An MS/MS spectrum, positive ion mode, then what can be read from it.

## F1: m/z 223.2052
{93.0734, 5%}|{97.1029, 3%}|{109.1010, 11%} C8H13+ loss of C7H14O|{121.0968, 7%}|{123.1143, 10%}|{125.1358, 7%}|{135.1173, 4%} C10H15+ loss of C5H12O|{149.1307, 6%}|{177.1611, 4%}|{187.0466, 4%}|{205.1936, 56%} C15H25+ loss of H2O|{206.1985, 5%}|{215.0940, 4%}|{223.2042, 100%} C15H27O+ (precursor)
Which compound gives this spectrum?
The ion is C15H27O+. This scan alone may not settle the call. RT 6.9 min.

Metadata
Species: Homo sapiens
Mass spectrometer: maXis
Preparation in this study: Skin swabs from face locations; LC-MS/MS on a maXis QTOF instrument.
Treatment: Colgate facial cleanser
Material: facial skin swab
Time: day 14, 88 hours after use
Title: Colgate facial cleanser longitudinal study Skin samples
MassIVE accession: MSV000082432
